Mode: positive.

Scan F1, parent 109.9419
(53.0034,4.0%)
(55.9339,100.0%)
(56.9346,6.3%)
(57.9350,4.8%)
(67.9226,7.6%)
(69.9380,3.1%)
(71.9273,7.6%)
Reads as inorganic or metal-containing ion. Estimated probability 0.80. tR 0.3 min.

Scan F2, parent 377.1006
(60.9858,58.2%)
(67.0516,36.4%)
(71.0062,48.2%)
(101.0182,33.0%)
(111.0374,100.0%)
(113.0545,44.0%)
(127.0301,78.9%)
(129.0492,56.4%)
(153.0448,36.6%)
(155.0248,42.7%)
No confident formula. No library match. tR 0.9 min.

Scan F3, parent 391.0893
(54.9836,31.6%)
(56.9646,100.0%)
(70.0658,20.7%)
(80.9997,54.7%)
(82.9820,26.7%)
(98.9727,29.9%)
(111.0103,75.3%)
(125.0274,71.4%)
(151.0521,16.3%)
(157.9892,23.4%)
Low-mass fragments fit 70.0658 C4H8N+. Often a marker: 70.0658 (proline immonium); isomers are possible. No confident formula. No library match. tR 0.9 min.

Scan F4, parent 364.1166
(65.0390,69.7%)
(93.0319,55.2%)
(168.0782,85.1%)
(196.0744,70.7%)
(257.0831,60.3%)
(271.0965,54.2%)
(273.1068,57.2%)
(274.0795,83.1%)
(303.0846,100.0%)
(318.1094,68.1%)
Best ion formula, uncertain: C21H18NO5+. Estimated probability 0.58. tR 0.9 min.
Peak formulas, by exact mass: 318.1094 C20H16NO3+ (CH2O2 lost); 271.0965 C16H15O4+ (C5H3NO lost); 196.0744 C13H10NO+ (C8H8O4 lost); 93.0319 C6H5O+; 65.0390 C5H5+
Structure candidates for C21H17NO5 [M+H]+, most likely first: 0.10 Cc1nc(Cc2cccc(Oc3ccccc3)c2)c2c(c1O)C(O)OC2=O; 0.05 O=C(O)C1C2C=CC3(CN(c4ccc(Oc5ccccc5)cc4)C(=O)C13)O2; 0.03 COC1c2cc3c(cc2-c2ccc4cc5c(cc4c2N1C)OCO5)OCO3; 0.82 not listed

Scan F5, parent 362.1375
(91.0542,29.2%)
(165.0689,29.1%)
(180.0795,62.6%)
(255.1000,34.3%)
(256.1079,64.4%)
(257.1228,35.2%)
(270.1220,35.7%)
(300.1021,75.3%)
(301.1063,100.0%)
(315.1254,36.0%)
Low-mass fragments fit 91.0542 C7H7+. Often a marker: 91.0542 (benzyl or tropylium); isomers are possible. Ranked ion formulas (unconfirmed): C14H24N3O6S+ (score 0.35, explains 100%). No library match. tR 1.2 min.

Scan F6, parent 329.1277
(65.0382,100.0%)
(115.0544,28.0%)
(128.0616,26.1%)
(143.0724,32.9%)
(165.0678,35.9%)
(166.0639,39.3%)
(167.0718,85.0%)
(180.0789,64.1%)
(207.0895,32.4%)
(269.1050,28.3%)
Precursor loses C2H4O2 to 269.1050. Low-mass fragments fit 115.0544 C9H7+. No confident formula. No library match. tR 1.3 min.

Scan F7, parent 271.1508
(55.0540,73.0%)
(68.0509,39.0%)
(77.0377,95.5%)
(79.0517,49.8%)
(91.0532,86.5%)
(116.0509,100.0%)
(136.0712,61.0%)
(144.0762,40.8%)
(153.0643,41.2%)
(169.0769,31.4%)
Low-mass fragments fit 68.0509 C4H6N+, 55.0540 C4H7+. No confident formula. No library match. tR 1.4 min.

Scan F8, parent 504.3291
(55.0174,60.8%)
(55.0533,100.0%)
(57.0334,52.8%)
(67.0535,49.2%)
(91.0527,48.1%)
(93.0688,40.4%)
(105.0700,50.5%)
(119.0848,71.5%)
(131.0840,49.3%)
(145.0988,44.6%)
Best ion formula, uncertain: C29H46NO6+. Estimated probability 0.81. tR 1.6 min.
Peak formulas, by exact mass: 131.0840 C10H11+; 119.0848 C9H11+; 105.0700 C8H9+; 93.0688 C7H9+; 91.0527 C7H7+; 67.0535 C5H7+; 57.0334 C3H5O+; 55.0533 C4H7+; 55.0174 C3H3O+

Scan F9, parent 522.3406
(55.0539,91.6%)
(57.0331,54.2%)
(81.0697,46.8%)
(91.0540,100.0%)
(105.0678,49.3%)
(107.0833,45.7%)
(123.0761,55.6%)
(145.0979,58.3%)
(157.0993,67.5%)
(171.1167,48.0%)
Best ion formula, uncertain: C29H48NO7+. Estimated probability 0.60. tR 1.6 min.
Peak formulas, by exact mass: 171.1167 C13H15+; 157.0993 C12H13+; 91.0540 C7H7+; 81.0697 C6H9+; 57.0331 C3H5O+; 55.0539 C4H7+

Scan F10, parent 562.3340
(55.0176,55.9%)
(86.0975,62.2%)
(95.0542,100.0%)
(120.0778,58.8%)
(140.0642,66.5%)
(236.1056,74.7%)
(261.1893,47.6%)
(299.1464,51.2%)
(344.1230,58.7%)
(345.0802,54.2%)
Low-mass fragments fit 86.0975 C5H12N+, 55.0176 C3H3O+. Often a marker: 86.0975 (leucine or isoleucine immonium); isomers are possible. No confident formula. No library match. tR 1.6 min.

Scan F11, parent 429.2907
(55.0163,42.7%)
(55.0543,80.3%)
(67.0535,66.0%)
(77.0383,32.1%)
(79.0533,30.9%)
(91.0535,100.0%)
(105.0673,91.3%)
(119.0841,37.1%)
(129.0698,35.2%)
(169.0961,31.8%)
Low-mass fragments fit 129.0698 C10H9+, 55.0543 C4H7+, 55.0163 C3H3O+. No confident formula. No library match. tR 1.8 min.

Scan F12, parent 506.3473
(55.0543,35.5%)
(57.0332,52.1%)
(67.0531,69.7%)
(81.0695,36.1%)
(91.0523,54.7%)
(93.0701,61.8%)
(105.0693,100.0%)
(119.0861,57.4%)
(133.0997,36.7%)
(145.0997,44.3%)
Best ion formula, uncertain: C29H48NO6+. Estimated probability 0.51. tR 1.8 min.
Peak formulas, by exact mass: 145.0997 C11H13+; 133.0997 C10H13+; 119.0861 C9H11+; 105.0693 C8H9+; 93.0701 C7H9+; 91.0523 C7H7+; 81.0695 C6H9+; 67.0531 C5H7+; 57.0332 C3H5O+; 55.0543 C4H7+

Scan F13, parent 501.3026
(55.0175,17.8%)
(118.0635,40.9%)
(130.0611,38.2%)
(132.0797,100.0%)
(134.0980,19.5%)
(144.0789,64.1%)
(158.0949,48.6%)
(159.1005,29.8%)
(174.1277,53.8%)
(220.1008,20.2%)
Low-mass fragments fit 174.1277 C12H16N+, 55.0175 C3H3O+. No confident formula. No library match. tR 2.2 min.

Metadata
Species: Antarctic bacteria
Instrument: Agilent QTOF
Medium: CGA
Treatment: lipopolysaccharide (LPS)
Project: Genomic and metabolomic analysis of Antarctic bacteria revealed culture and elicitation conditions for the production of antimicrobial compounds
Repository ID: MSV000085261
